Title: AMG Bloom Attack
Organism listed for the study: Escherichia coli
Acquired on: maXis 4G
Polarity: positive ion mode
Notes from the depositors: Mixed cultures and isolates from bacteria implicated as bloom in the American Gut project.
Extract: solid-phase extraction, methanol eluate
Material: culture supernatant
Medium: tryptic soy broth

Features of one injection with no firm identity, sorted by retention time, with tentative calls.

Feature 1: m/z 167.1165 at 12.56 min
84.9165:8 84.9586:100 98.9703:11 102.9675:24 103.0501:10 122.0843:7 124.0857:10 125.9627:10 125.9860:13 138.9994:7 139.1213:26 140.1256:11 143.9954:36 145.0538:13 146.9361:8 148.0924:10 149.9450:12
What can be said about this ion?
Best ion formula, uncertain: C9H15N2O+. This scan alone may not settle the call. Some main peaks are unassigned, so the spectrum may be mixed.

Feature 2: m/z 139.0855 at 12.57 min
96.0679:4 106.0309:6 109.0699:10 121.0763:33[C7H9N2+ (loss of H2O)] 122.0788:6 123.0716:8 134.1497:4 139.0861:100[C7H11N2O+ (precursor)]
Best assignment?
Ion C7H11N2O+, likely [M+H]+ of C7H10N2O; structure open. This scan alone may not settle the call. Confidence 0.87.
Candidates for C7H10N2O [M+H]+, with the chance of each: 2-(3-methylpyrazin-2-yl)ethanol, Cc1nccnc1CCO, p=27%; 2-(6-methylpyrazin-2-yl)ethanol, Cc1cncc(CCO)n1, p=19%; 2-(5-methylpyrazin-2-yl)ethanol, Cc1cnc(CCO)cn1, p=4%; 3-(2-methyl-1H-imidazol-5-yl)prop-2-en-1-ol, Cc1ncc(C=CCO)[nH]1, p=3%; other, p=47%

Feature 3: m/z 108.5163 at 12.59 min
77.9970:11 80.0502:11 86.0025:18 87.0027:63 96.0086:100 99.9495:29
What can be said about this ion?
No formula scored well. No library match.

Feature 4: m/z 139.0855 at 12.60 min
96.0691:7 108.0670:7 109.0727:16 111.0908:6[C6H11N2+ (loss of CO)] 120.0423:5 121.0761:51[C7H9N2+ (loss of H2O)] 122.0763:5 122.1012:6 139.0863:100[C7H11N2O+ (precursor)]
Which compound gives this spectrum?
Ion C7H11N2O+, likely [M+H]+ of C7H10N2O; structure open. This scan alone may not settle the call. Confidence 0.79.

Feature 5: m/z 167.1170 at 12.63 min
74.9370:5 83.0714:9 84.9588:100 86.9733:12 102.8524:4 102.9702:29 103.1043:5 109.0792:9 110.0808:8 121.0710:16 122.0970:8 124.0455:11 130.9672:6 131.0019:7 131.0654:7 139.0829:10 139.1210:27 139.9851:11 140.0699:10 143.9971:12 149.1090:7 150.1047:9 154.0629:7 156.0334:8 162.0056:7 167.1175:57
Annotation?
Best ion formula, uncertain: C9H15N2O+. This scan alone may not settle the call. Some main peaks are unassigned, so the spectrum may be mixed.

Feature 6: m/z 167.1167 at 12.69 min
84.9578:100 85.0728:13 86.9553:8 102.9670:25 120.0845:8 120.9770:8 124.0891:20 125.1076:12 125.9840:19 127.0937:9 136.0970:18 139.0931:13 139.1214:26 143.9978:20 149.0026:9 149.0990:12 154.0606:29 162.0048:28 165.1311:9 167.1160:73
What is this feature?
Best ion formula, uncertain: C9H15N2O+. This scan alone may not settle the call. Some main peaks are unassigned, so the spectrum may be mixed.

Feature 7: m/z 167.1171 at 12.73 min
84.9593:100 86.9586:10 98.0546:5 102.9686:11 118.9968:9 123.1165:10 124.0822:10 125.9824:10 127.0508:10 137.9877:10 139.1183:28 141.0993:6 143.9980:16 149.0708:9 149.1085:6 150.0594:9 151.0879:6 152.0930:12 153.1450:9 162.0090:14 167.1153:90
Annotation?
Best ion formula, uncertain: C9H15N2O+. This scan alone may not settle the call. Some main peaks are unassigned, so the spectrum may be mixed.

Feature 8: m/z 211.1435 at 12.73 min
86.0952:10[C5H12N+] 96.0839:1 98.0573:9 98.0779:1 98.1217:1 102.9462:1 106.9417:1 112.0320:1 113.0690:1[C5H9N2O+ (loss of C6H10O)] 114.0874:1 137.0621:1 138.1301:2 140.1403:1 140.9242:1 147.0875:1 148.1131:1 149.9412:1 153.0687:1 154.0735:3 155.0818:1[C7H11N2O2+ (loss of C4H8)] 155.1519:2[C9H19N2+ (loss of C2O2)] 164.1056:1[C10H14NO+ (loss of CH5NO)] 166.1222:2[C10H16NO+ (loss of CH3NO)] 167.0257:1 167.1431:1 167.1623:1 168.9261:1 169.0797:1 171.1121:1[C8H15N2O2+ (loss of C3H4)] 182.0397:1 183.1483:8[C10H19N2O+ (loss of CO)] 184.1415:1 187.0084:1 188.0063:1 197.1278:2[C10H17N2O2+ (loss of CH2)] 211.1431:100[C11H19N2O2+ (precursor)]
What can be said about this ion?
[M+H]+ of C11H18N2O2; a weak lead is Cyclo(proline-leucine), CC(C)CC1NC(=O)C2CCCN2C1=O or something close to it. Confidence 0.58.
Candidates for C11H18N2O2 [M+H]+, with the chance of each: Cyclo(proline-leucine), CC(C)CC1NC(=O)C2CCCN2C1=O, p=58%; CCCCC1NC(=O)C2CCCN2C1=O, p=6%; other, p=36%

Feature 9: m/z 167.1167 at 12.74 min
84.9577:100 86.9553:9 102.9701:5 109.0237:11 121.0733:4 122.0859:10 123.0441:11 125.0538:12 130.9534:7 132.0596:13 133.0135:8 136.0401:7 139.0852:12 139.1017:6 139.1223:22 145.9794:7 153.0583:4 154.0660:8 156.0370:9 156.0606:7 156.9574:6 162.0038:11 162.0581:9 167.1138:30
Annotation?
Best ion formula, uncertain: C9H15N2O+. This scan alone may not settle the call. Some main peaks are unassigned, so the spectrum may be mixed.

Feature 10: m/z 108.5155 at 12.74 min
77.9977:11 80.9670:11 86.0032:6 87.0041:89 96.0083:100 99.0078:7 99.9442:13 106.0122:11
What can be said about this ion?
No formula scored well. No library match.

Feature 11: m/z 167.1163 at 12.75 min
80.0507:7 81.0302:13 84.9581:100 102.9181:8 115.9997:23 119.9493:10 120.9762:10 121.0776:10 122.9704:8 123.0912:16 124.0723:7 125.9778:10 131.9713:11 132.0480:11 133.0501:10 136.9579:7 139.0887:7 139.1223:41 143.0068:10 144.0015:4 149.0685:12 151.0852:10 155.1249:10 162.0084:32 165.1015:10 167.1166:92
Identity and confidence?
Best ion formula, uncertain: C9H15N2O+. This scan alone may not settle the call. Some main peaks are unassigned, so the spectrum may be mixed.

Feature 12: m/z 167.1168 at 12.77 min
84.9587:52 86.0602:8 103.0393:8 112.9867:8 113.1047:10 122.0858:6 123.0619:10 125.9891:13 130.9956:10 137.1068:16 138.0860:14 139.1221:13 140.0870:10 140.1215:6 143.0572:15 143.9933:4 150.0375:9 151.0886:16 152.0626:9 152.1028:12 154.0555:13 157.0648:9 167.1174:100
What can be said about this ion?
Best ion formula, uncertain: C9H15N2O+. This scan alone may not settle the call.

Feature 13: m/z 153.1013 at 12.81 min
80.0489:5[C5H6N+ (loss of C3H7NO)] 107.0584:3[C6H7N2+ (loss of C2H6O)] 110.0613:9 110.0862:3 116.9833:4 122.0821:9 123.0894:16[C7H11N2+ (loss of CH2O)] 125.0703:9[C6H9N2O+ (loss of C2H4)] 134.0610:5 135.0902:14[C8H11N2+ (loss of H2O)] 136.9174:2 137.0726:6 138.9843:6 140.0339:5 149.0163:5 153.1010:100[C8H13N2O+ (precursor)]
What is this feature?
Ion C8H13N2O+, likely [M+H]+ of C8H12N2O; structure open. Confidence 0.79.
Candidates for C8H12N2O [M+H]+, with the chance of each: Cc1cnc(CCO)c(C)n1 (in silico), p=9%; CCc1cnc(CCO)cn1 (in silico), p=3%; CCc1cncc(CCO)n1 (in silico), p=3%; other, p=85%

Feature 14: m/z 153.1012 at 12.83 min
80.9858:2 91.0514:3 110.0680:5 110.9739:3 119.0207:9 123.0897:8[C7H11N2+ (loss of CH2O)] 125.0710:3[C6H9N2O+ (loss of C2H4)] 131.9690:3 134.0832:4 135.0551:5 135.0901:38[C8H11N2+ (loss of H2O)] 139.0759:2 153.1014:100[C8H13N2O+ (precursor)]
Identity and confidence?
Ion C8H13N2O+, likely [M+H]+ of C8H12N2O; structure open. This scan alone may not settle the call. Confidence 0.80.

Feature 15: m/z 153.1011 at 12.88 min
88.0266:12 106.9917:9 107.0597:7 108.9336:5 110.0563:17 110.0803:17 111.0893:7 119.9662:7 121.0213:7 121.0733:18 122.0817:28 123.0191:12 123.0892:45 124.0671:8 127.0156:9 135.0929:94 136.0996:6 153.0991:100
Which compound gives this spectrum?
Precursor loses CH2O to 123.0892, CH4O to 121.0733. No formula scored well. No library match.

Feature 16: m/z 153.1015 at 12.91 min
80.0428:7 94.0693:6 109.0714:17 110.0303:4 110.0575:15[C6H8NO+ (loss of C2H5N)] 111.0892:8[C6H11N2+ (loss of C2H2O)] 121.0753:10[C7H9N2+ (loss of CH4O)] 122.0831:5 123.0926:8 127.0084:7 134.9514:5 135.0899:44[C8H11N2+ (loss of H2O)] 135.1637:4 136.0984:4 138.0740:4 140.0351:4 142.0320:5 153.1006:100[C8H13N2O+ (precursor)]
What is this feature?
Best ion formula, uncertain: C8H13N2O+. Confidence 0.60.
Candidates for C8H12N2O [M+H]+, with the chance of each: CCc1cnc(CCO)cn1 (in silico), p=4%; (2,5-dimethyl-6-methylidene-1H-pyrazin-3-yl)methanol, C=C1NC(C)=C(CO)N=C1C, p=4%; 5,6-dimethyl-1,4-diazabicyclo[4.2.0]oct-4-en-8-one, CC1=NCCN2C(=O)CC12C, p=3%; other, p=89%

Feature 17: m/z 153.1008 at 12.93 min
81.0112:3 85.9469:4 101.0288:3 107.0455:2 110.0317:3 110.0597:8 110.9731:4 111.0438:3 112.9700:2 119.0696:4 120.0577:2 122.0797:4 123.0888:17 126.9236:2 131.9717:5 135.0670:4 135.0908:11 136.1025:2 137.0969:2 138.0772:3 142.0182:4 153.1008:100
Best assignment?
Ion formula C8H13N2O+; adduct and structure open. This scan alone may not settle the call.

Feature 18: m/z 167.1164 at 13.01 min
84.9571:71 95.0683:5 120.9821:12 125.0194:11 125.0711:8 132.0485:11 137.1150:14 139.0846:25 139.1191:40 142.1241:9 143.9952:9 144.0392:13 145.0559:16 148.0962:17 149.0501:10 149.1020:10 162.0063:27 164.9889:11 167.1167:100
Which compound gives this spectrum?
Best ion formula, uncertain: C9H15N2O+. This scan alone may not settle the call. Some main peaks are unassigned, so the spectrum may be mixed.
